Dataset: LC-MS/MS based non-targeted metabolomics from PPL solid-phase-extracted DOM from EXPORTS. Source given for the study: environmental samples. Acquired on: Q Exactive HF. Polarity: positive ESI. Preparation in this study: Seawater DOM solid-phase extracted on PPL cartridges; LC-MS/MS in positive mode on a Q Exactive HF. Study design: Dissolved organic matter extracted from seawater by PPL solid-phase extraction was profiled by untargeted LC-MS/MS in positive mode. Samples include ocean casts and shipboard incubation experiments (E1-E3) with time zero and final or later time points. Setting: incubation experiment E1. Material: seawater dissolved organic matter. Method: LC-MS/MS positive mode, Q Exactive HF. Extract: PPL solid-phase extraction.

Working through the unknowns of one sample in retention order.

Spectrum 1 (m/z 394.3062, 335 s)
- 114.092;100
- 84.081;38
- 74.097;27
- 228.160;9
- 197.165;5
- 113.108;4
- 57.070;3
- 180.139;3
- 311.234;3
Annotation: Ion formula C22H40N3O3+; adduct and structure open. This scan alone may not settle the call. Confidence 0.93.
Peak assignments: 228.160: C12H22NO3+; 197.165: C11H21N2O+; 114.092: C6H12NO+; 113.108: C6H13N2+; 84.081: C5H10N+; 74.097: C4H12N+

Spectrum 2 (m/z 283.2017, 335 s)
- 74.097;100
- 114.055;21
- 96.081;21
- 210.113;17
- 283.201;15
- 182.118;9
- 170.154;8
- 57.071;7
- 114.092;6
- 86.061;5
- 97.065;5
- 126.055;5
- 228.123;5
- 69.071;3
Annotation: C15H27N2O3+; most likely C15H26N2O3 as [M+H]+. No structure assigned. Confidence 0.74.
Peak assignments: 283.201: C15H27N2O3+ precursor; 210.113: C11H16NO3+ (loss of C4H11N); 182.118: C10H16NO2+; 170.154: C10H20NO+; 126.055: C6H8NO2+; 114.092: C6H12NO+; 114.055: C5H8NO2+; 97.065: C6H9O+; 96.081: C6H10N+; 86.061: C4H8NO+; 74.097: C4H12N+; 57.071: C4H9+

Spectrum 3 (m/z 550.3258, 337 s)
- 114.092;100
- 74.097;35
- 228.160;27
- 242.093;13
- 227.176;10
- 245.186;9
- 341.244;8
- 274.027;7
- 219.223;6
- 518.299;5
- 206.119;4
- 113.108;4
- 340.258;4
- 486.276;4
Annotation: Low-mass fragments fit 114.092 C6H12NO+, 74.097 C4H12N+.

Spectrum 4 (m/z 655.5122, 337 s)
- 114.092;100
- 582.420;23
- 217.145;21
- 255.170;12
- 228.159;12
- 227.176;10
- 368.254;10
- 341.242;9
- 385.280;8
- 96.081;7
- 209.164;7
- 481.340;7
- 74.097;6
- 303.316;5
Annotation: Low-mass fragments fit 114.092 C6H12NO+, 96.081 C6H10N+, 74.097 C4H12N+.

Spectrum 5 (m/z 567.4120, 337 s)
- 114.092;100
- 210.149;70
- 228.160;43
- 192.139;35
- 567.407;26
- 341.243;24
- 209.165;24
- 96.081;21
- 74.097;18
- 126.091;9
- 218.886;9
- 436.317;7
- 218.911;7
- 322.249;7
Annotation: Low-mass fragments fit 126.091 C7H12NO+, 114.092 C6H12NO+, 96.081 C6H10N+, 74.097 C4H12N+.

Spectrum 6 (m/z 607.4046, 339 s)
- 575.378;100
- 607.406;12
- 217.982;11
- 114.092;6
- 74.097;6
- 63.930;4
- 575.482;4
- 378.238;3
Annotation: Low-mass fragments fit 114.092 C6H12NO+, 74.097 C4H12N+.

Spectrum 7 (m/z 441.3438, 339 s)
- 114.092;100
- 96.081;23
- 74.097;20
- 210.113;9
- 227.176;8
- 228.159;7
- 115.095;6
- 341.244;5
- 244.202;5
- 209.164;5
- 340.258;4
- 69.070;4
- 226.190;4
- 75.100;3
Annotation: Ion formula probably C23H45N4O4+. Confidence 0.58.
Peak assignments: 341.244: C18H33N2O4+; 228.159: C12H22NO3+; 227.176: C12H23N2O2+; 210.113: C11H16NO3+; 114.092: C6H12NO+; 96.081: C6H10N+; 74.097: C4H12N+; 69.070: C5H9+

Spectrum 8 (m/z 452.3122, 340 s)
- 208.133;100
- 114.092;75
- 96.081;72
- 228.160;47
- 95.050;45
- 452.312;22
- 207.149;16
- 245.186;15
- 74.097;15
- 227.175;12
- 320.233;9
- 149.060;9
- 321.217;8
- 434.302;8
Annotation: C24H42N3O5+; most likely C24H41N3O5 as [M+H]+. No structure assigned. Confidence 0.79.
Peak assignments: 452.312: C24H42N3O5+ precursor; 245.186: C12H25N2O3+; 228.160: C12H22NO3+; 227.175: C12H23N2O2+; 208.133: C12H18NO2+; 207.149: C12H19N2O+; 149.060: C9H9O2+; 114.092: C6H12NO+; 96.081: C6H10N+; 95.050: C6H7O+; 74.097: C4H12N+
